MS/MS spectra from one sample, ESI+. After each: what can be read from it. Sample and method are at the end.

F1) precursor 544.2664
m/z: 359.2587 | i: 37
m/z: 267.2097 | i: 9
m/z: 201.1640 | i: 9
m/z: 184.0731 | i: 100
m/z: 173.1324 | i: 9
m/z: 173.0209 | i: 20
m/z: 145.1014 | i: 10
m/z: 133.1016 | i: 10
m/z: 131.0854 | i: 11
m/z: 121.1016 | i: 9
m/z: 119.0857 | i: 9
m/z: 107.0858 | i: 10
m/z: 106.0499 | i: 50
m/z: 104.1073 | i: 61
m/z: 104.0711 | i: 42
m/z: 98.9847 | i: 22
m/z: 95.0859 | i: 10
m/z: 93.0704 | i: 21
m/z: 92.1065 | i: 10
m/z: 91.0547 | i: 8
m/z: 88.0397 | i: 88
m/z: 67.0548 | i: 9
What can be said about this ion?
Small ions: 173.1324 C13H17+, 145.1014 C11H13+, 133.1016 C10H13+, 131.0854 C10H11+, 121.1016 C9H13+, 119.0857 C9H11+, 107.0858 C8H11+, 106.0499 C3H8NO3+, 104.1073 C5H14NO+, 104.0711 C4H10NO2+, 95.0859 C7H11+, 93.0704 C7H9+, 91.0547 C7H7+, 88.0397 C3H6NO2+, 67.0548 C5H7+. Possible markers: 104.1073 (choline). It comes off at 1029 s.

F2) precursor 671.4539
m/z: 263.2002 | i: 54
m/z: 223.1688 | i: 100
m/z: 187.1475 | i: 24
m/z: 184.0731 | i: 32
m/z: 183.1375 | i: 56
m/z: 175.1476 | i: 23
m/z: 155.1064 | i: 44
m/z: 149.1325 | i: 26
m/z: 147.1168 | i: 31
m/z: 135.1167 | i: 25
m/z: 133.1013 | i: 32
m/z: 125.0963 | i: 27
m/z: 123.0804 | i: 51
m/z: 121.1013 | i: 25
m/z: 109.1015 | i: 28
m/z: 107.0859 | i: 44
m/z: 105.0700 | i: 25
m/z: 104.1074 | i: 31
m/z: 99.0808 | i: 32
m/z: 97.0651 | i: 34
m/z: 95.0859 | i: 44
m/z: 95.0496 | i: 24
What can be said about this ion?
Small ions: 149.1325 C11H17+, 147.1168 C11H15+, 135.1167 C10H15+, 133.1013 C10H13+, 125.0963 C8H13O+, 121.1013 C9H13+, 109.1015 C8H13+, 107.0859 C8H11+, 105.0700 C8H9+, 104.1074 C5H14NO+, 99.0808 C6H11O+, 97.0651 C6H9O+, 95.0859 C7H11+, 95.0496 C6H7O+. Possible markers: 104.1074 (choline). It comes off at 1032 s.

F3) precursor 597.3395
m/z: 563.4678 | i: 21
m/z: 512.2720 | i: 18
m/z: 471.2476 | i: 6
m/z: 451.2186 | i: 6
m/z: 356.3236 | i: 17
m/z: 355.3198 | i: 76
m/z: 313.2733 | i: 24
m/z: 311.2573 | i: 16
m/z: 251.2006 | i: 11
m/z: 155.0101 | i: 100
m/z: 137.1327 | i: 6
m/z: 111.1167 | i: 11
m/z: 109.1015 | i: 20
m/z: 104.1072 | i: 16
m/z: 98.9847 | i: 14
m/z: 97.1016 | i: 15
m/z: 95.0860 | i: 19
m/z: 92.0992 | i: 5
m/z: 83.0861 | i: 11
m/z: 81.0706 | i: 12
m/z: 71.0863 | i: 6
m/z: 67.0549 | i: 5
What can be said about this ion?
Small ions: 137.1327 C10H17+, 111.1167 C8H15+, 109.1015 C8H13+, 104.1072 C5H14NO+, 97.1016 C7H13+, 95.0860 C7H11+, 83.0861 C6H11+, 81.0706 C6H9+, 71.0863 C5H11+. Possible markers: 104.1072 (choline). It comes off at 1032 s.

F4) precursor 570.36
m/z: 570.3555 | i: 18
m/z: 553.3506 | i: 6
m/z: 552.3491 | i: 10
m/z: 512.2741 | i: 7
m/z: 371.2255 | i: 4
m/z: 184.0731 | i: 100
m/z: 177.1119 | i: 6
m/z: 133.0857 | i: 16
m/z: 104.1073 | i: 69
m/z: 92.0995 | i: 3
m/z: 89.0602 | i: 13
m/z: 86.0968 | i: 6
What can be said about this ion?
Small ions: 104.1073 C5H14NO+, 89.0602 C4H9O2+, 86.0968 C5H12N+. Possible markers: 104.1073 (choline). It comes off at 1037 s.

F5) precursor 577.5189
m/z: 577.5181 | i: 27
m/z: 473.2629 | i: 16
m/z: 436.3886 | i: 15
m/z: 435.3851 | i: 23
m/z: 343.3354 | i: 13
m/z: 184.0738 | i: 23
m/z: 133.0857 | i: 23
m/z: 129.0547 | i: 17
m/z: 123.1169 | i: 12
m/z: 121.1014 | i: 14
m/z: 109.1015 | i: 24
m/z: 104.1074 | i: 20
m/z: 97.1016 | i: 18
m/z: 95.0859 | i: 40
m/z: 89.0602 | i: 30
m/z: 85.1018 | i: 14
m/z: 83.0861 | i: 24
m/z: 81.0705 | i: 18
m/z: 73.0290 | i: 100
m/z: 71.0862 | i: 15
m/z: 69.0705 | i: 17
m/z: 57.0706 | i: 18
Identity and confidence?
Small ions: 129.0547 C6H9O3+, 123.1169 C9H15+, 121.1014 C9H13+, 109.1015 C8H13+, 104.1074 C5H14NO+, 97.1016 C7H13+, 95.0859 C7H11+, 89.0602 C4H9O2+, 85.1018 C6H13+, 83.0861 C6H11+, 81.0705 C6H9+, 73.0290 C3H5O2+, 71.0862 C5H11+, 69.0705 C5H9+, 57.0706 C4H9+. Possible markers: 104.1074 (choline), 89.0602 (polyethylene glycol unit). It comes off at 1038 s.

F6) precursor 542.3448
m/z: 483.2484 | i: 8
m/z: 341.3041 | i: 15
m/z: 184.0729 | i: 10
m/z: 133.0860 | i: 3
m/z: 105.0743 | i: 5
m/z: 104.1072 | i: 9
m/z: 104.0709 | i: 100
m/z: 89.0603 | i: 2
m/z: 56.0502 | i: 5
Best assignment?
Small ions: 104.1072 C5H14NO+, 104.0709 C4H10NO2+, 56.0502 C3H6N+. It comes off at 1041 s.

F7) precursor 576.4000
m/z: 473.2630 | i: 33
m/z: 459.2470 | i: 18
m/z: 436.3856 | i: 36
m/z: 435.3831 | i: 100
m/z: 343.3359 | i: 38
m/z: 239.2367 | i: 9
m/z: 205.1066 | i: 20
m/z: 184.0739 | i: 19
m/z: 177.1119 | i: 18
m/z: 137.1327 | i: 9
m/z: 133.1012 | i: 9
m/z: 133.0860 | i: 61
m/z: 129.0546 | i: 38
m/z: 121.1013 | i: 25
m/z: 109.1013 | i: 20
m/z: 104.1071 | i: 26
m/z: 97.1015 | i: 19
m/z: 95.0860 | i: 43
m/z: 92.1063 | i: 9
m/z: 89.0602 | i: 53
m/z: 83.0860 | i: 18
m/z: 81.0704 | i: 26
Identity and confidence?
Small ions: 137.1327 C10H17+, 133.1012 C10H13+, 121.1013 C9H13+, 109.1013 C8H13+, 104.1071 C5H14NO+, 97.1015 C7H13+, 95.0860 C7H11+, 89.0602 C4H9O2+, 83.0860 C6H11+, 81.0704 C6H9+. Possible markers: 104.1071 (choline), 89.0602 (polyethylene glycol unit). It comes off at 1042 s.

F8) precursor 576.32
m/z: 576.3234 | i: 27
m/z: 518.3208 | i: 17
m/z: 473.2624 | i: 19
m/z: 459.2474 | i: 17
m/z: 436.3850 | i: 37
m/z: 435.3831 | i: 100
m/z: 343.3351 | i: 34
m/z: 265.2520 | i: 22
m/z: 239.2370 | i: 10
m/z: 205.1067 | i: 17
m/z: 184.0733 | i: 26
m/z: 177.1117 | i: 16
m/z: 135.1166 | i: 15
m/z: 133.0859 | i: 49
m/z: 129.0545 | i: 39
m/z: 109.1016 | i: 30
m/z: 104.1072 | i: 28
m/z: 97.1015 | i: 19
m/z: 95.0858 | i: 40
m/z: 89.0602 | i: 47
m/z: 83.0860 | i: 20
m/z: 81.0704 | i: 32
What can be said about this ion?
Small ions: 109.1016 C8H13+, 104.1072 C5H14NO+, 97.1015 C7H13+, 95.0858 C7H11+, 89.0602 C4H9O2+, 83.0860 C6H11+, 81.0704 C6H9+. Possible markers: 104.1072 (choline), 89.0602 (polyethylene glycol unit). It comes off at 1043 s.

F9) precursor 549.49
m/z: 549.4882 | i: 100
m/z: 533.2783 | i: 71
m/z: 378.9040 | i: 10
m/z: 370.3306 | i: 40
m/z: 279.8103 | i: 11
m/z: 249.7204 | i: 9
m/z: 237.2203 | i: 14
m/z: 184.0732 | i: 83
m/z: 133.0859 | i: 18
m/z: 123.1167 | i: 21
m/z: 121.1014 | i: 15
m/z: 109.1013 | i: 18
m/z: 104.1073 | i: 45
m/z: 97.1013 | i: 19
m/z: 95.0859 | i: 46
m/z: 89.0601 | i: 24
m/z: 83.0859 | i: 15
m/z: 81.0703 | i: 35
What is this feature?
Small ions: 123.1167 C9H15+, 121.1014 C9H13+, 109.1013 C8H13+, 104.1073 C5H14NO+, 97.1013 C7H13+, 95.0859 C7H11+, 89.0601 C4H9O2+, 83.0859 C6H11+, 81.0703 C6H9+. Possible markers: 104.1073 (choline), 89.0601 (polyethylene glycol unit). It comes off at 1043 s.

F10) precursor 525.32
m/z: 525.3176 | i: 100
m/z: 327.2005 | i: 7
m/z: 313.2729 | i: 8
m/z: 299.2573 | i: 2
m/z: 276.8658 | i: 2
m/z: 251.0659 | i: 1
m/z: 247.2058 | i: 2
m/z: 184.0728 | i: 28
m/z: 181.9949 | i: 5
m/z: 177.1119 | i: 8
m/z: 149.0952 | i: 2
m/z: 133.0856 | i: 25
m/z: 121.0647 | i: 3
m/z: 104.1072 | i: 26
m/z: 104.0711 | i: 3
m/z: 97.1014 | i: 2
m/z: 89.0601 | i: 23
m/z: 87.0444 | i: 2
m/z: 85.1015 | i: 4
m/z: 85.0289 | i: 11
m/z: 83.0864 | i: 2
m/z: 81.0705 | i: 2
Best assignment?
Small ions: 104.1072 C5H14NO+, 104.0711 C4H10NO2+, 97.1014 C7H13+, 89.0601 C4H9O2+, 87.0444 C4H7O2+, 85.1015 C6H13+, 85.0289 C4H5O2+, 83.0864 C6H11+, 81.0705 C6H9+. Possible markers: 104.1072 (choline), 89.0601 (polyethylene glycol unit). It comes off at 1047 s.

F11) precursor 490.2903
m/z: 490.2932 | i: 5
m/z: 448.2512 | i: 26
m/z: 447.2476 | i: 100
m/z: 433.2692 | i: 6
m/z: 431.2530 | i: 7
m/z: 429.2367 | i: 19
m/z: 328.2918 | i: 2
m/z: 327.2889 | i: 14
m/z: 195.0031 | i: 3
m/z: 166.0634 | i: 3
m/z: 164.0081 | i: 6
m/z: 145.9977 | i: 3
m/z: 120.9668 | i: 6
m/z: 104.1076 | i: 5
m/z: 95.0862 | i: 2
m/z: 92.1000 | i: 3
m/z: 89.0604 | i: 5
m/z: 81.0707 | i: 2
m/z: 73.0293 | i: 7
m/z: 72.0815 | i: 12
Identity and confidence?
Small ions: 104.1076 C5H14NO+, 89.0604 C4H9O2+, 72.0815 C4H10N+. It comes off at 1049 s.

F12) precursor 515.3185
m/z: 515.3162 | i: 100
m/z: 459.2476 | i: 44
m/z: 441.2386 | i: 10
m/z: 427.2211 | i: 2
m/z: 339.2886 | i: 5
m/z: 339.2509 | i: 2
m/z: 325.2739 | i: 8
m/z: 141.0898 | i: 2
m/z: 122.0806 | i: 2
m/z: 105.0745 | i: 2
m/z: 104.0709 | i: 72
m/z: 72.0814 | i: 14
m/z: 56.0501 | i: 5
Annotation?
Small ions: 104.0709 C4H10NO2+, 72.0814 C4H10N+, 56.0501 C3H6N+. It comes off at 1049 s.

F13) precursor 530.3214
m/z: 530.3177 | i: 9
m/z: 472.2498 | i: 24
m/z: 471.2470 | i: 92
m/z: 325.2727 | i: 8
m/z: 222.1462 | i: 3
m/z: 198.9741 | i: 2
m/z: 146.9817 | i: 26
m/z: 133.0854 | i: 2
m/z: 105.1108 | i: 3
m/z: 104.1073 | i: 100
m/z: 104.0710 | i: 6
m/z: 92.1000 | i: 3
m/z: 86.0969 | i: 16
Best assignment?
Small ions: 104.1073 C5H14NO+, 104.0710 C4H10NO2+, 86.0969 C5H12N+. Possible markers: 104.1073 (choline), 86.0969 (leucine or isoleucine immonium). It comes off at 1050 s.

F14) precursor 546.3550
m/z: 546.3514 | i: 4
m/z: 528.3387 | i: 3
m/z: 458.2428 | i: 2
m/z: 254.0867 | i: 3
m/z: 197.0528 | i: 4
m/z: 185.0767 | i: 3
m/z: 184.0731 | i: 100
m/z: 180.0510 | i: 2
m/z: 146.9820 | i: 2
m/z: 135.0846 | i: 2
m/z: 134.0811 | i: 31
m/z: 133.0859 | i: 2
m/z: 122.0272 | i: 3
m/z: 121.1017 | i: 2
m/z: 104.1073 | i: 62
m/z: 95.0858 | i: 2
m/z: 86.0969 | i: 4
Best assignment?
Small ions: 134.0811 C5H12NO3+, 104.1073 C5H14NO+. Possible markers: 104.1073 (choline). It comes off at 1051 s.

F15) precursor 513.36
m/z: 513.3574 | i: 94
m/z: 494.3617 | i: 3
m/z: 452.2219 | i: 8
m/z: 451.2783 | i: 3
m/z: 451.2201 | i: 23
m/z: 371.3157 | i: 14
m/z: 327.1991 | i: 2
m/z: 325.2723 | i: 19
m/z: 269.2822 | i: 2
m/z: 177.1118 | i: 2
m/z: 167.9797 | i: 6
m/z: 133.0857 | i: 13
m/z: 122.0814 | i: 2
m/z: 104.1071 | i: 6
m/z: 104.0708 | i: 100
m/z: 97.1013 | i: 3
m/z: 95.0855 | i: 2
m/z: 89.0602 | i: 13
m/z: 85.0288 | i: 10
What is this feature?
Small ions: 104.1071 C5H14NO+, 104.0708 C4H10NO2+, 89.0602 C4H9O2+, 85.0288 C4H5O2+. It comes off at 1051 s.

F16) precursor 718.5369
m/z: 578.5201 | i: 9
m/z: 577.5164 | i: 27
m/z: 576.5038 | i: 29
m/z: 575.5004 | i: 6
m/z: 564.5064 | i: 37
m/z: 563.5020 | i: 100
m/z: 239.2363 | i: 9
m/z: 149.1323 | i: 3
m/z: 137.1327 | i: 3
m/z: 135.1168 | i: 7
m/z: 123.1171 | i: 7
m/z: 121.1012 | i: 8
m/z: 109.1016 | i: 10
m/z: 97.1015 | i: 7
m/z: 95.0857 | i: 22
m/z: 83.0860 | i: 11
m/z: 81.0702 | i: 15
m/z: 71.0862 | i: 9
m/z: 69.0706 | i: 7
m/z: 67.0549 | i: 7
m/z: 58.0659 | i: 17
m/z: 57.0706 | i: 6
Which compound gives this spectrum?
Small ions: 135.1168 C10H15+, 123.1171 C9H15+, 121.1012 C9H13+, 109.1016 C8H13+, 97.1015 C7H13+, 95.0857 C7H11+, 83.0860 C6H11+, 81.0702 C6H9+, 71.0862 C5H11+, 69.0706 C5H9+, 67.0549 C5H7+, 58.0659 C3H8N+, 57.0706 C4H9+. It comes off at 1052 s.

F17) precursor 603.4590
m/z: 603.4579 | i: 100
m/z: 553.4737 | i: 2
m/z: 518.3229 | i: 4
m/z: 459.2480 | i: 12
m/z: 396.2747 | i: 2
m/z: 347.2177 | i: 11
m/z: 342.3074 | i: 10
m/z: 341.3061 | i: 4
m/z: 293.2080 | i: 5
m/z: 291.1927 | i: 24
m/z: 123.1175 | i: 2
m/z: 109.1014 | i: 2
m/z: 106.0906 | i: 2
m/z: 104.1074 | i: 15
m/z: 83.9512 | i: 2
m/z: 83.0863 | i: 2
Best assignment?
Small ions: 123.1175 C9H15+, 109.1014 C8H13+, 104.1074 C5H14NO+, 83.0863 C6H11+. Possible markers: 104.1074 (choline). It comes off at 1052 s.

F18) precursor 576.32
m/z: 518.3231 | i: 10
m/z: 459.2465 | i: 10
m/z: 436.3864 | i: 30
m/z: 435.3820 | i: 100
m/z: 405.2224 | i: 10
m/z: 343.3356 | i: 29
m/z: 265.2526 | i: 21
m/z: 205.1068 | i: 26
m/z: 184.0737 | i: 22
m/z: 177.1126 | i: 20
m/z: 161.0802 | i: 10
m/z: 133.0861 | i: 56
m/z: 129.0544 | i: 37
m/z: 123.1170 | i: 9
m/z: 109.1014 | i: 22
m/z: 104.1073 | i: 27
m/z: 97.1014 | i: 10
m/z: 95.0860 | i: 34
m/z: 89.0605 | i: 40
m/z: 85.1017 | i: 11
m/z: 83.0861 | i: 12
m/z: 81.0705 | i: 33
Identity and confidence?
Small ions: 133.0861 C6H13O3+, 123.1170 C9H15+, 109.1014 C8H13+, 104.1073 C5H14NO+, 97.1014 C7H13+, 95.0860 C7H11+, 89.0605 C4H9O2+, 85.1017 C6H13+, 83.0861 C6H11+, 81.0705 C6H9+. Possible markers: 133.0861 (polyethylene glycol unit), 104.1073 (choline), 89.0605 (polyethylene glycol unit). It comes off at 1055 s.

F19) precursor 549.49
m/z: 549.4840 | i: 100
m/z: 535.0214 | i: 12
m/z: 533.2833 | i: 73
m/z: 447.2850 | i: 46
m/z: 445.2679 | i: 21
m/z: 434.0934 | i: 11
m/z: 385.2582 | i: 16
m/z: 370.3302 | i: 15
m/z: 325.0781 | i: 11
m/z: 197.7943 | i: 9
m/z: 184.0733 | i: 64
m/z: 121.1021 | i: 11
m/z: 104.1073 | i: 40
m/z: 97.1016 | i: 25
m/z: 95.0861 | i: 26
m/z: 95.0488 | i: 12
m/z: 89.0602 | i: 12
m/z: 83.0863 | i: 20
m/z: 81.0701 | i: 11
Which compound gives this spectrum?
Small ions: 121.1021 C9H13+, 104.1073 C5H14NO+, 97.1016 C7H13+, 95.0861 C7H11+, 89.0602 C4H9O2+, 83.0863 C6H11+, 81.0701 C6H9+. Possible markers: 104.1073 (choline), 89.0602 (polyethylene glycol unit). It comes off at 1055 s.

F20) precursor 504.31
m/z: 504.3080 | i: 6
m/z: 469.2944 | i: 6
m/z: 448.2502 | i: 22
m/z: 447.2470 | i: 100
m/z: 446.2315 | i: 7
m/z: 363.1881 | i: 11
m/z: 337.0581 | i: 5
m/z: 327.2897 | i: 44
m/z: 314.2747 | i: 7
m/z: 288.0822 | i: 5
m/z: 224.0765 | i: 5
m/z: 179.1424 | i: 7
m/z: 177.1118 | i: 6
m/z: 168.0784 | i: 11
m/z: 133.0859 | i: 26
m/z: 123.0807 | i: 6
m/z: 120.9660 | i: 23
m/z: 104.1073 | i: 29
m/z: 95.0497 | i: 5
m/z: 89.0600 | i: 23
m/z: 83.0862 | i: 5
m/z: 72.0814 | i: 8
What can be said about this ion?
Small ions: 123.0807 C8H11O+, 104.1073 C5H14NO+, 95.0497 C6H7O+, 89.0600 C4H9O2+, 83.0862 C6H11+, 72.0814 C4H10N+. Possible markers: 104.1073 (choline), 89.0600 (polyethylene glycol unit). It comes off at 1056 s.

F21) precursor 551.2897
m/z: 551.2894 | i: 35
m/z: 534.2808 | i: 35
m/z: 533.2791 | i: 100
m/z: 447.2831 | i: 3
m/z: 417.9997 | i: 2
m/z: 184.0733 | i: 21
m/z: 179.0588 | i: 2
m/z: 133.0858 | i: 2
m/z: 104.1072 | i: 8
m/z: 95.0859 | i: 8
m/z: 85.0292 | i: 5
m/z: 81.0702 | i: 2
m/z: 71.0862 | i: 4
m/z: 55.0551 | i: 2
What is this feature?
Small ions: 104.1072 C5H14NO+, 95.0859 C7H11+. It comes off at 1057 s.

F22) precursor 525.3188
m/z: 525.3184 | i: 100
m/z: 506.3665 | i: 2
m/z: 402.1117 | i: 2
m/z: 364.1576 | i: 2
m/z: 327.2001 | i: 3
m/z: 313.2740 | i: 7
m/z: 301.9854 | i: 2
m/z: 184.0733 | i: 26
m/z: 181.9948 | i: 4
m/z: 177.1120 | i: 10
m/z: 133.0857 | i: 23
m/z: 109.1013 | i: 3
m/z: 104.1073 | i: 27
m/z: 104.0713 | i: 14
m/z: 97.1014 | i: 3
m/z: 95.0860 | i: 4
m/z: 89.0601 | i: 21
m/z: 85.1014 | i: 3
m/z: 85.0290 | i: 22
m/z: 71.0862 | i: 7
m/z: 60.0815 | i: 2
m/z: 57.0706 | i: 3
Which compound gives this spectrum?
Small ions: 109.1013 C8H13+, 104.1073 C5H14NO+, 104.0713 C4H10NO2+, 97.1014 C7H13+, 95.0860 C7H11+, 89.0601 C4H9O2+, 85.1014 C6H13+, 85.0290 C4H5O2+, 71.0862 C5H11+, 60.0815 C3H10N+, 57.0706 C4H9+. Possible markers: 104.1073 (choline), 89.0601 (polyethylene glycol unit), 85.0290 (the acylcarnitine marker). It comes off at 1059 s.

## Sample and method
Source: Theonella swinhoei
Acquired on: Q Exactive
Preparation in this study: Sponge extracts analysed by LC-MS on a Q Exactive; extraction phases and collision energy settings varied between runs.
Study: Theonella swinhoei (white chemotype)
MassIVE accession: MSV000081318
